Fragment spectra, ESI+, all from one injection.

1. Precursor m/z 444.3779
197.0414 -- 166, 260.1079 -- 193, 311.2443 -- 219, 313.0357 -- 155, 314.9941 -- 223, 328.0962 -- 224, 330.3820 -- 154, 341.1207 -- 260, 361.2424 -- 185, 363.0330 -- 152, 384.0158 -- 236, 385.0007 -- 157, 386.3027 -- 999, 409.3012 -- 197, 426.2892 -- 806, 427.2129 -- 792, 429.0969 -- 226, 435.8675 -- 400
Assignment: Likely siloxane background ion. This scan alone may not settle the call. Retention time: 9.8 min.

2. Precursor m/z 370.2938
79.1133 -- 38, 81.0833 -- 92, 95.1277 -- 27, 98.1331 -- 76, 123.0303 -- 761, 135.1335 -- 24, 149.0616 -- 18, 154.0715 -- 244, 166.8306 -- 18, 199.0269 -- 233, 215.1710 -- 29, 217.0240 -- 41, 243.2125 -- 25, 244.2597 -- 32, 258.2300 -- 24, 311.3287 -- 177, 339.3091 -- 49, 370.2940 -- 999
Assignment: Best ion formula, uncertain: C21H40NO4+. This scan alone may not settle the call. Retention time: 9.9 min.

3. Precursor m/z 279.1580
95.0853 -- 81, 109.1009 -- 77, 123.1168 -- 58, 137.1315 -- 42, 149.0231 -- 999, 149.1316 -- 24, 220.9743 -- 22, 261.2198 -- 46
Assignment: [M+H]+ of C16H22O4; a weak lead is Dibutyl phthalate, CCCCOC(=O)c1ccccc1C(=O)OCCCC or something close to it. Retention time: 9.9 min.
Peak assignments: 149.0231 C8H5O3+; 137.1315 C10H17+; 123.1168 C9H15+; 109.1009 C8H13+; 95.0853 C7H11+
Possible structures for C16H22O4 [M+H]+ (probability): Dibutyl phthalate, CCCCOC(=O)c1ccccc1C(=O)OCCCC 51%; Diisobutyl phthalate, CC(C)COC(=O)c1ccccc1C(=O)OCC(C)C 7%; MEHP, CCCCC(CC)COC(=O)c1ccccc1C(=O)O 5%; not listed 37%

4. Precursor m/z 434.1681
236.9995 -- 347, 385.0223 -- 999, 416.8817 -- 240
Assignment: Best ion formula, uncertain: C22H26F2N3O2S+. This scan alone may not settle the call. Much of the strong signal is not assigned to this ion. Retention time: 10.0 min.

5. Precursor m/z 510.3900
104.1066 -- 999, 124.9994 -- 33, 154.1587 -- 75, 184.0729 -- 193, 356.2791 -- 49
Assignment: Probably LPC O-18:0, C26H56NO6P, as [M+H]+. Retention time: 10.0 min.
Peak assignments: 184.0729 C5H15NO4P+; 154.1587 C10H20N+; 104.1066 C5H14NO+

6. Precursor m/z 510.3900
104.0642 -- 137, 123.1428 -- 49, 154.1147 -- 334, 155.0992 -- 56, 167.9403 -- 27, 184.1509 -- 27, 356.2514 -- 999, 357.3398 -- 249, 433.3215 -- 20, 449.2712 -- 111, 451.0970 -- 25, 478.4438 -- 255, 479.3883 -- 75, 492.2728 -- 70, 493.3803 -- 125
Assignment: Best ion formula, uncertain: C26H57NO6P+. This scan alone may not settle the call. Retention time: 10.0 min.

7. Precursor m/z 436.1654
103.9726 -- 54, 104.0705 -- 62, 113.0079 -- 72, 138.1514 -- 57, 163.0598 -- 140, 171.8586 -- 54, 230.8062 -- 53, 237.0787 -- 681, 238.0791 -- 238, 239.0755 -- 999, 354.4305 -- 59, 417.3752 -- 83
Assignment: Best ion formula, uncertain: C24H23FN3O4+. This scan alone may not settle the call. Retention time: 10.1 min.

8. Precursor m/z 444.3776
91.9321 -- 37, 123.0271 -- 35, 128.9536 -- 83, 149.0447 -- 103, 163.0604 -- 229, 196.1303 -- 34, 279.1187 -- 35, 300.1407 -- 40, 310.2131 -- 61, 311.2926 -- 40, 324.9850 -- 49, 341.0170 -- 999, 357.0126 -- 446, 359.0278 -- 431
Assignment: Likely siloxane background ion. Retention time: 10.1 min.

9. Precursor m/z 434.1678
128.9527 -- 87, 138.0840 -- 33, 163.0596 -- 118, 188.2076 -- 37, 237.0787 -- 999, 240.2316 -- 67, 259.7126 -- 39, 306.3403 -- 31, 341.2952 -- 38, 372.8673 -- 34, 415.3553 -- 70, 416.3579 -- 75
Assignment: Tentatively Lubeluzole, CN(c1nc2ccccc2s1)C1CCN(CC(O)COc2ccc(F)c(F)c2)CC1 (C22H25F2N3O2S, [M+H]+). This scan alone may not settle the call. Retention time: 10.1 min.
Peak assignments: 237.0787 C15H11NO2+•
Possible structures for C22H25F2N3O2S [M+H]+ (probability): Lubeluzole, CN(c1nc2ccccc2s1)C1CCN(CC(O)COc2ccc(F)c(F)c2)CC1 53%; not listed 47%

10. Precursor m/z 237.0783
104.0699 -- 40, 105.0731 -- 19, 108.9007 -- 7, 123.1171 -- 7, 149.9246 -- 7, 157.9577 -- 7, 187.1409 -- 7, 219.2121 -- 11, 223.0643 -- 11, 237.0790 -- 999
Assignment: No confident match or formula. Retention time: 10.2 min.

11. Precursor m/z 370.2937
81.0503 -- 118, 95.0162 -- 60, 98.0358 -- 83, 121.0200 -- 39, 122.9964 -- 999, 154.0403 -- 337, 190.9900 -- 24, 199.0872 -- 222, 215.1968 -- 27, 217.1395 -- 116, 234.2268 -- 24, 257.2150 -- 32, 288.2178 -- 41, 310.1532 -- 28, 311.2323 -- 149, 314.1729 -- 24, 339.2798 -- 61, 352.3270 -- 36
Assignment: Best ion formula, uncertain: C21H40NO4+. This scan alone may not settle the call. Retention time: 10.2 min.

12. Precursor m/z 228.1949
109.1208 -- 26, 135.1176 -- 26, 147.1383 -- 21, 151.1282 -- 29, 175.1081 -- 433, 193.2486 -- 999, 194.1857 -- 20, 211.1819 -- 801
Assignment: Best ion formula, uncertain: C13H26NO2+. Much of the strong signal is not assigned to this ion. Retention time: 10.2 min.

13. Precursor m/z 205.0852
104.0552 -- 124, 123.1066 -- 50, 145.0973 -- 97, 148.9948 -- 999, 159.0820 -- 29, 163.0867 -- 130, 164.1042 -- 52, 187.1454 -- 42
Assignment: Best ion formula, uncertain: C12H13O3+. This scan alone may not settle the call. Much of the strong signal is not assigned to this ion. Retention time: 10.3 min.

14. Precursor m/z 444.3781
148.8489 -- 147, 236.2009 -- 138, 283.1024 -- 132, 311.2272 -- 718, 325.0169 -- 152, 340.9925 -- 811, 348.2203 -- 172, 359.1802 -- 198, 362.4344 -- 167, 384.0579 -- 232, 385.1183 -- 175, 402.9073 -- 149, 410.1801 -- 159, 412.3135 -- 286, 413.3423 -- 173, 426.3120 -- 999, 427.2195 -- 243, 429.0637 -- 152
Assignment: Likely siloxane background ion. This scan alone may not settle the call. Retention time: 10.3 min.

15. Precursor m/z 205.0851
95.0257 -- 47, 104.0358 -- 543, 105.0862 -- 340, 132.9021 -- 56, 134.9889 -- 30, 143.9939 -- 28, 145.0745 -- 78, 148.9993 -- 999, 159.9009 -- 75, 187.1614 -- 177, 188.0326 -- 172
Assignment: Best ion formula, uncertain: C12H13O3+. This scan alone may not settle the call. Much of the strong signal is not assigned to this ion. Retention time: 10.5 min.

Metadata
Acquired on: LTQ Velos ETD
Run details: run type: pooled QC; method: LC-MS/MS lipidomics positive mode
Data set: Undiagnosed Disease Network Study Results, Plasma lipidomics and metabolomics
